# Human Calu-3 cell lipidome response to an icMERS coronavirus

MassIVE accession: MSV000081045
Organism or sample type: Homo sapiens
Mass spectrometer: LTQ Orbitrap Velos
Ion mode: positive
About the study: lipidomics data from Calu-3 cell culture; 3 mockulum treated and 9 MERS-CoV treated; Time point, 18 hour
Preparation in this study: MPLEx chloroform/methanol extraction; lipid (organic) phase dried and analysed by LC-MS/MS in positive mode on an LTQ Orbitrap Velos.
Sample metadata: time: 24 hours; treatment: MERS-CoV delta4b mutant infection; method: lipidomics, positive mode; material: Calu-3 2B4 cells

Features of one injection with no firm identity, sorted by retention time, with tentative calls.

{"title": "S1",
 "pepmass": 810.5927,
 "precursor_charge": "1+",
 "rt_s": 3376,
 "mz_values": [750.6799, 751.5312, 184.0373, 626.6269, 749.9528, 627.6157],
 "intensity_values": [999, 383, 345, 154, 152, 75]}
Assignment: Best ion formula, uncertain: C46H85NO8P+. This scan alone may not settle the call. Some main peaks are unassigned, so the spectrum may be mixed.

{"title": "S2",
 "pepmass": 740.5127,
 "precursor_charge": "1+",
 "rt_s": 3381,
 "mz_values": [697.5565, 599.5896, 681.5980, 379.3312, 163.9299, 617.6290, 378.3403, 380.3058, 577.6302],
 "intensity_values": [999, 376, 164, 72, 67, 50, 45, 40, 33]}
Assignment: Composition C39H76NNaO8P+; not identified further. This scan alone may not settle the call. Some main peaks are unassigned, so the spectrum may be mixed.

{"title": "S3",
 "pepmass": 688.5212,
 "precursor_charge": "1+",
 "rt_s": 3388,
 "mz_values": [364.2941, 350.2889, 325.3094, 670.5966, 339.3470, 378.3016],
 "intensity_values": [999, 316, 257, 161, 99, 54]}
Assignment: Composition C38H75NO7P+; not identified further. This scan alone may not settle the call.

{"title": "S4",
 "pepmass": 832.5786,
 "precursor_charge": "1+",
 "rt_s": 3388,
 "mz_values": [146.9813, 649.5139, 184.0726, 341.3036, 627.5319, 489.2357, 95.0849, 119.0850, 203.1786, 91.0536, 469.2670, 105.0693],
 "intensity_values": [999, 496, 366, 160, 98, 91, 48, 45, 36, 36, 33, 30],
 "annotation": ["C2H5NaO4P+", "", "", "C21H41O3+", "", "C25H39NaO6P+", "C7H11+", "C9H11+", "", "", "", ""]}
Assignment: Likely formula C46H84NO8P ([M+Na]+, ion C46H84NNaO8P+). Class: Glycerophospholipids. (p = 0.73)

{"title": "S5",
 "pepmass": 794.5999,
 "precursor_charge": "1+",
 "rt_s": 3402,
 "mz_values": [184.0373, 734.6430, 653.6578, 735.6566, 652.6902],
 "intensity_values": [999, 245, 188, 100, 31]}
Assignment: Best ion formula, uncertain: C46H85NO7P+.

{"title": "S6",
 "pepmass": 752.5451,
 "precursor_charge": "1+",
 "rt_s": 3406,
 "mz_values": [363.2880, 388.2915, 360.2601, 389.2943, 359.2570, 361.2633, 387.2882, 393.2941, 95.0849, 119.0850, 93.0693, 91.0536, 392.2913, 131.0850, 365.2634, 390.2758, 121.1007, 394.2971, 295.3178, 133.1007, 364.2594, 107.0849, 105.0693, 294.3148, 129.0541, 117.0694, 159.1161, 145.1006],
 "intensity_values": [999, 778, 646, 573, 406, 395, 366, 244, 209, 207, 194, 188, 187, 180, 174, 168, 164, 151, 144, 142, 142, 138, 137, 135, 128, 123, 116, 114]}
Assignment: Low-mass fragments fit 159.1161 C12H15+, 145.1006 C11H13+, 133.1007 C10H13+, 131.0850 C10H11+, 129.0541 C6H9O3+, 121.1007 C9H13+, 119.0850 C9H11+, 117.0694 C9H9+, 107.0849 C8H11+, 105.0693 C8H9+, 95.0849 C7H11+, 93.0693 C7H9+, 91.0536 C7H7+. No formula scored well. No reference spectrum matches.

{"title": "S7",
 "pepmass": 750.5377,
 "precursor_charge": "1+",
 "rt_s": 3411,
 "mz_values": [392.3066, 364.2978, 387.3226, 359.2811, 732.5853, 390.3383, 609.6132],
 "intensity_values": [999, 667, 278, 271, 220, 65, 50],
 "annotation": ["", "C26H38N+", "", "C23H37NO2+•", "", "", ""]}
Assignment: Best ion formula, uncertain: C43H77NO7P+. (p = 0.51)

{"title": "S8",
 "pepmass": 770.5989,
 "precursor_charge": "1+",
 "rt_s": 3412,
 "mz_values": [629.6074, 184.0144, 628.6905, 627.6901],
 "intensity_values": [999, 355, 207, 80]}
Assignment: Best ion formula, uncertain: C44H85NO7P+.

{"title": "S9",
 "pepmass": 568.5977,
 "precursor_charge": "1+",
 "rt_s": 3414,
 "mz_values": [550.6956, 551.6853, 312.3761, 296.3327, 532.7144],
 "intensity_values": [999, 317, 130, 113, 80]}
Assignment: Best ion formula, uncertain: C37H78NO2+. This scan alone may not settle the call.

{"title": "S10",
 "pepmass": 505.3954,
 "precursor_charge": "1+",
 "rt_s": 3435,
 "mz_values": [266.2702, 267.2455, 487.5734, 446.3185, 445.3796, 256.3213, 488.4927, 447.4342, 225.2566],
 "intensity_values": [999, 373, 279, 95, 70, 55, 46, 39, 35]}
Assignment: Best ion formula, uncertain: C30H53N2O4+. This scan alone may not settle the call. (p = 0.66)

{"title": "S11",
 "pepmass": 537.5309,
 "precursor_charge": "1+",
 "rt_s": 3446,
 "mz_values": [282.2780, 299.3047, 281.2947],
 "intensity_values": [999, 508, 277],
 "annotation": ["C18H36NO+", "C18H39N2O+", "C18H37N2+"]}
Assignment: [M+H]+ of C34H68N2O2; probably N-[2-(hexadecanoylamino)ethyl]hexadecanamide, CCCCCCCCCCCCCCCC(=O)NCCNC(=O)CCCCCCCCCCCCCCC or a near isomer. Class: Fatty Acyls. (p = 0.73).
Structure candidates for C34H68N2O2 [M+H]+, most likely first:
- N-[2-(hexadecanoylamino)ethyl]hexadecanamide, CCCCCCCCCCCCCCCC(=O)NCCNC(=O)CCCCCCCCCCCCCCC, p=73%
- 2-hexyl-N-[2-(2-hexyldecanoylamino)ethyl]decanamide, CCCCCCCCC(CCCCCC)C(=O)NCCNC(=O)C(CCCCCC)CCCCCCCC, p=4%
- other, p=23%

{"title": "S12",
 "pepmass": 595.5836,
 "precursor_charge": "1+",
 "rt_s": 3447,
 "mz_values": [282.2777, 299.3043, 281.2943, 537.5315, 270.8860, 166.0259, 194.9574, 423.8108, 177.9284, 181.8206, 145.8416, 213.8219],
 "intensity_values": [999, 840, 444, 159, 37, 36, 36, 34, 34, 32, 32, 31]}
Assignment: Candidate ion formulas, none certain: C36H75N4O2+ 0.33. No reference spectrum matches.

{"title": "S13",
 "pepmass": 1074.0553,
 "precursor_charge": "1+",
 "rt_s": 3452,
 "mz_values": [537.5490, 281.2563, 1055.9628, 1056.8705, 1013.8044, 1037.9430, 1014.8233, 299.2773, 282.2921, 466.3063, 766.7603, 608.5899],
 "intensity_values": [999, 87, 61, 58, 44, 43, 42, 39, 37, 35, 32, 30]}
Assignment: Best ion formula, uncertain: C68H137N4O4+. Another ion of the same compound would help confirm this. Some main peaks are unassigned, so the spectrum may be mixed.

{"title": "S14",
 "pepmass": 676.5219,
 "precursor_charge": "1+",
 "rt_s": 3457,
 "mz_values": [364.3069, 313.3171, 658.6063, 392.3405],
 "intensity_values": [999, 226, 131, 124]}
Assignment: Composition C37H75NO7P+; not identified further. This scan alone may not settle the call.

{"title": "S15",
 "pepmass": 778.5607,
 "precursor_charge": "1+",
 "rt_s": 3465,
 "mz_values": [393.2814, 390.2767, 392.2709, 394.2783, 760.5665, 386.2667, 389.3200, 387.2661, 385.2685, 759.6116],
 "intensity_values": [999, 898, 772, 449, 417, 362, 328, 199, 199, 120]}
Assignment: Best ion formula, uncertain: C45H79NO7P+. The selected precursor is its M+2 isotope peak. (p = 0.53)

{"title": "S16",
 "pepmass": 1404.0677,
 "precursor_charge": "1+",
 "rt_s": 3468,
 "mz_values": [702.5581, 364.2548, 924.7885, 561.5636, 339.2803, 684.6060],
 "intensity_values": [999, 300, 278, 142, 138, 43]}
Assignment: Best ion formula, uncertain: C78H153N2O14P2+. Another ion of the same compound would help confirm this. Some main peaks are unassigned, so the spectrum may be mixed.

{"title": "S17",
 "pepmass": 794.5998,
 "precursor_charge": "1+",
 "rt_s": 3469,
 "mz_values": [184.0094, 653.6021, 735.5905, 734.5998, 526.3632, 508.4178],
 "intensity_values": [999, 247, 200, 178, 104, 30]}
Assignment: Best ion formula, uncertain: C46H85NO7P+. This scan alone may not settle the call. Some main peaks are unassigned, so the spectrum may be mixed.

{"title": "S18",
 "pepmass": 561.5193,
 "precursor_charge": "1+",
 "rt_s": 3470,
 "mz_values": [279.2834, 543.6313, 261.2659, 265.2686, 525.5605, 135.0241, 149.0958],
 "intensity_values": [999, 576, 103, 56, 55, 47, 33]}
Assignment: Best ion formula, uncertain: C37H69O3+. This scan alone may not settle the call. Some main peaks are unassigned, so the spectrum may be mixed.

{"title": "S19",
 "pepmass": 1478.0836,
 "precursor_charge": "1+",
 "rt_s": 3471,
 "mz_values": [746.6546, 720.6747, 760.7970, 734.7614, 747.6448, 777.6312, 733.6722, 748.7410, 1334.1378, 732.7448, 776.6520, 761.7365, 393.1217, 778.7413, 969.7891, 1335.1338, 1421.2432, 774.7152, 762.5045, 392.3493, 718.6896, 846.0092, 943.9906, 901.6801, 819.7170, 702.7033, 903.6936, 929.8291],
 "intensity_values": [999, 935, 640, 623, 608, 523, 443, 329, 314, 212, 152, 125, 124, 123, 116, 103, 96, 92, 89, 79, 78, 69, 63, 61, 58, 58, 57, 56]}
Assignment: Best ion formula, uncertain: C82H156N2NaO14P2+. Another ion of the same compound would help confirm this. Some main peaks are unassigned, so the spectrum may be mixed.
